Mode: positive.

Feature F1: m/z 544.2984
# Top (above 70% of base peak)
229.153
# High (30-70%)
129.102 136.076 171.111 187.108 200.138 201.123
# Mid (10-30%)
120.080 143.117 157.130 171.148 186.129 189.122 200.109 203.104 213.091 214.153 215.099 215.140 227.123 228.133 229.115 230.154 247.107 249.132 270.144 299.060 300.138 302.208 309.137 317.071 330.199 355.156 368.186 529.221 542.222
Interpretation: Fragments with one fitting formula: 143.117 C7H15N2O+, 129.102 C6H13N2O+, 120.080 C8H10N+. Elutes at 3.4 min.

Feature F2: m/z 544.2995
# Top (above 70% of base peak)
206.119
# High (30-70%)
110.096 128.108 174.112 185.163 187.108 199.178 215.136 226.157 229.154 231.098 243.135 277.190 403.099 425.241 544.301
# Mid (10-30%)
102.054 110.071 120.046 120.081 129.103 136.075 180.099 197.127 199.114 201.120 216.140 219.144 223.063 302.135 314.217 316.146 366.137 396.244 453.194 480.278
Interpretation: Fragments with one fitting formula: 174.112 C8H16NO3+, 136.075 C8H10NO+, 110.096 C7H12N+, 110.071 C5H8N3+, 102.054 C4H8NO2+. Elutes at 3.8 min.

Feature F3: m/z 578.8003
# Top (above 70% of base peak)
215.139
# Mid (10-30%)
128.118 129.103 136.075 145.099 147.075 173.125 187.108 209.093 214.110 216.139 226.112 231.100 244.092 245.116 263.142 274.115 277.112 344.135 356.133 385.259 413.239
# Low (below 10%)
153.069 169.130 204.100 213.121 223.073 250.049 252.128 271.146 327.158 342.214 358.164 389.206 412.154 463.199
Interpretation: Fragments with one fitting formula: 153.069 C12H9+, 147.075 C5H11N2O3+, 136.075 C8H10NO+, 128.118 C6H14N3+. Elutes at 2.6 min.

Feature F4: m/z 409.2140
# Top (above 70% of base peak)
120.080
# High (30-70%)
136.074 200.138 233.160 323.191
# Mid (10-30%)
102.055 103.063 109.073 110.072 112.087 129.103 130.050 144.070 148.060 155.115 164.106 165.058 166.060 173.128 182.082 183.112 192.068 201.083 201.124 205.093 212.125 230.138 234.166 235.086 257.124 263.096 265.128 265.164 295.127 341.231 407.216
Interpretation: Fragments with one fitting formula: 173.128 C8H17N2O2+, 166.060 C7H8N3O2+, 164.106 C10H14NO+, 148.060 C5H10NO4+, 130.050 C5H8NO3+, 112.087 C5H10N3+. Elutes at 2.8 min.

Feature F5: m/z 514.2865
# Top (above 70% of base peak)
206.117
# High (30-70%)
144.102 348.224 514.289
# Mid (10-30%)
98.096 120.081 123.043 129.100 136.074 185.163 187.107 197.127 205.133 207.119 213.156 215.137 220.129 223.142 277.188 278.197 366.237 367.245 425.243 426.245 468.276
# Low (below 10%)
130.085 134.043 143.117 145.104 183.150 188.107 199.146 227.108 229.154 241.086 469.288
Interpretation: Fragments with one fitting formula: 144.102 C7H14NO2+, 143.117 C7H15N2O+, 130.085 C6H12NO2+, 123.043 C7H7O2+, 120.081 C8H10N+, 98.096 C6H12N+. Elutes at 3.9 min.

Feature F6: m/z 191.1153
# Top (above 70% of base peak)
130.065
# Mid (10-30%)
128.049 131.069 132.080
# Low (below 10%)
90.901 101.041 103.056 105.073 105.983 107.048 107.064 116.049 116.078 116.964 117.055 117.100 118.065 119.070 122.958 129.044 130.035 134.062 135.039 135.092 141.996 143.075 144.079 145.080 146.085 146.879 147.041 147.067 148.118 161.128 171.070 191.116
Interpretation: Fragments with one fitting formula: 132.080 C9H10N+, 130.065 C9H8N+. Elutes at 1.4 min.

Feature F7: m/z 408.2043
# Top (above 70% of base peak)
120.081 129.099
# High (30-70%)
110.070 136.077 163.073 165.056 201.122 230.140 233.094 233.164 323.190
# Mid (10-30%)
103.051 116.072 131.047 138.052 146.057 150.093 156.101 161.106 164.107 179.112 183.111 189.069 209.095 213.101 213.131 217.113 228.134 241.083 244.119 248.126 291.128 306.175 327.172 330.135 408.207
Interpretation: Fragments with one fitting formula: 164.107 C10H14NO+, 161.106 C10H13N2+, 120.081 C8H10N+. Elutes at 3.0 min.

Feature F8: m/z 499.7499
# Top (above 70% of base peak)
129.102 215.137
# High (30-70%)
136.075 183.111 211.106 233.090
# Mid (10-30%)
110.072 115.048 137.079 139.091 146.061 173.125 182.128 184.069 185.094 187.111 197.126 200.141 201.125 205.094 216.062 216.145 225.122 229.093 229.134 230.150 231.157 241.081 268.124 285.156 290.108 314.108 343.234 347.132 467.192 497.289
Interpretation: Fragments with one fitting formula: 136.075 C8H10NO+. Elutes at 3.0 min.

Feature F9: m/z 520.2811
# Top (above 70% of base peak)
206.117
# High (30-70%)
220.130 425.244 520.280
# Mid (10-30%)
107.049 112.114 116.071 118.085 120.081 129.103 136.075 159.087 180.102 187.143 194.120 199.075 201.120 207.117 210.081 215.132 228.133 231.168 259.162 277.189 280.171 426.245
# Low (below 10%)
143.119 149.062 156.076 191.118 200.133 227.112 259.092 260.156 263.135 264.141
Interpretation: Fragments with one fitting formula: 156.076 C6H10N3O2+, 136.075 C8H10NO+. Elutes at 4.1 min.

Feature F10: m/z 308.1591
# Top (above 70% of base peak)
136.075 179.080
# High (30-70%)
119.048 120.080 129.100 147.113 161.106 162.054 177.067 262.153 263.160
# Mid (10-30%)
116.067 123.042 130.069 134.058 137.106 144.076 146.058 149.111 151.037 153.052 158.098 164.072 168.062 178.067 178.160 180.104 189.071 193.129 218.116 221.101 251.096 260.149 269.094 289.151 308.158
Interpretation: Neutral losses: CH2O2 to 262.153. Fragments with one fitting formula: 144.076 C5H10N3O2+, 136.075 C8H10NO+, 120.080 C8H10N+. Elutes at 3.1 min.

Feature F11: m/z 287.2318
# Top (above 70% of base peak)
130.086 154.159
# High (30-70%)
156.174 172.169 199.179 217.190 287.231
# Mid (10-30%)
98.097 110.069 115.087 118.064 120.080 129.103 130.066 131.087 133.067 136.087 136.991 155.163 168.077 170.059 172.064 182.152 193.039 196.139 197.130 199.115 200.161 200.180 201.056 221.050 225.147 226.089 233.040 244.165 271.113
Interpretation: Fragments with one fitting formula: 172.169 C10H22NO+, 156.174 C10H22N+, 130.086 C6H12NO2+. Elutes at 3.3 min.

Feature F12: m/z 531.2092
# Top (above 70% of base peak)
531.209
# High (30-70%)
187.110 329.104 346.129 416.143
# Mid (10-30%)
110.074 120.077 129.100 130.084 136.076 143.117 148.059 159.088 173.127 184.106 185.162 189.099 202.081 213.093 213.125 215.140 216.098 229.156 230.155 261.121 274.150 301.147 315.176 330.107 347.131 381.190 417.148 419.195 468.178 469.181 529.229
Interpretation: Candidate ion formulas, none certain: C23H28FN8O6+ (score 0.89, explains 83%). If right, neutral C23H27FN8O6, [M+H]+. Assuming C23H28FN8O6+: fragment formulas: 468.178 C22H23FN7O4+, 381.190 C21H25N4O3+, 315.176 C12H23N6O4+, 229.156 C9H18FN6+, 215.140 C8H16FN6+, 213.125 C8H14FN6+, 202.081 C7H12N3O4+, 173.127 C8H17N2O2+, 148.059 C5H10NO4+, 143.117 C7H15N2O+, 120.077 C3H10N3O2+. Elutes at 3.2 min.

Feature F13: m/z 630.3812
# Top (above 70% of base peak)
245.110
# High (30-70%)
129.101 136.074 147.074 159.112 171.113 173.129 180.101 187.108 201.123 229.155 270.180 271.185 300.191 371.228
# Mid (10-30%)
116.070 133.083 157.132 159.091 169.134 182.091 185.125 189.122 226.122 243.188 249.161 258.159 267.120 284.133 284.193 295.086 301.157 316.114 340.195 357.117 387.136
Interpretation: Likely formula C28H51N7O9 ([M+H]+, ion C28H52N7O9+). A better scan would help confirm this. (p = 0.72). Elutes at 4.1 min.
Peak assignments: 387.136: C14H21N5O8+•; 357.117: C16H21O9+; 340.195: C14H30NO8+; 316.114: C13H14N7O3+; 301.157: C22H21O+; 295.086: C8H15N4O8+; 284.133: C10H22NO8+; 270.180: C13H24N3O3+; 267.120: C12H17N3O4+•; 258.159: C15H20N3O+; 245.110: C8H15N5O4+•; 226.122: C15H16NO+; 201.123: C9H17N2O3+; 189.122: C8H17N2O3+; 182.091: C8H12N3O2+; 180.101: C10H14NO2+; 173.129: C8H17N2O2+; 159.112: C7H15N2O2+; 159.091: C10H11N2+; 157.132: C8H17N2O+; 136.074: C6H8N4+•; 129.101: C6H13N2O+; 116.070: C5H10NO2+

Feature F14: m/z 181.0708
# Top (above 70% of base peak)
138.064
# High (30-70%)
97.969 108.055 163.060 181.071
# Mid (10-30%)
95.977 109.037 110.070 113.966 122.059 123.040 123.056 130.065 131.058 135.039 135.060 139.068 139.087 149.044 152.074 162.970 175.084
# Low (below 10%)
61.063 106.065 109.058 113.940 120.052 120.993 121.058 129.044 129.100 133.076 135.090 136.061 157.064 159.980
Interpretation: Neutral losses: H2O to 163.060, CH4O to 149.044, HNCO to 138.064. Fragments with one fitting formula: 136.061 C5H6N5+, 129.044 C8H5N2+. Elutes at 0.8 min.

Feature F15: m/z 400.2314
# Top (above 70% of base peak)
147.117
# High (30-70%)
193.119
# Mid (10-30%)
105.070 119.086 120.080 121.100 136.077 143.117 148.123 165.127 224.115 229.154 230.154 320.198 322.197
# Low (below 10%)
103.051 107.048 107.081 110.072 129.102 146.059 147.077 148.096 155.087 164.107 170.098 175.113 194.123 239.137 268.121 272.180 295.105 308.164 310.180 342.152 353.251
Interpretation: Fragments with one fitting formula: 165.127 C11H17O+, 148.096 C6H14NO3+, 147.117 C11H15+, 146.059 C9H8NO+, 129.102 C6H13N2O+, 120.080 C8H10N+, 107.081 C3H11N2O2+, 107.048 C7H7O+. Elutes at 3.8 min.

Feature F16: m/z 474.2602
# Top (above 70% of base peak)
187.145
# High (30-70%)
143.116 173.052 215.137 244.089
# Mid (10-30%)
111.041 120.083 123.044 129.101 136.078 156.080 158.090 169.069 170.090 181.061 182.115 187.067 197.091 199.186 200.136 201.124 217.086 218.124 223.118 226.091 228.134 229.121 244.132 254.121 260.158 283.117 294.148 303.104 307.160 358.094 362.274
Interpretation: Fragments with one fitting formula: 156.080 C11H10N+, 123.044 C7H7O2+. Elutes at 2.8 min.

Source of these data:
The study covers: Homo sapiens, Rattus norvegicus
Acquired on: maXis
Preparation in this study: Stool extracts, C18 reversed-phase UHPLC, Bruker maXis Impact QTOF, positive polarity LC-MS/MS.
Material: stool
Method: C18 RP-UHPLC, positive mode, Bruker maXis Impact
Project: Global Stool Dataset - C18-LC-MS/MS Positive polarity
Keywords: Stool
Repository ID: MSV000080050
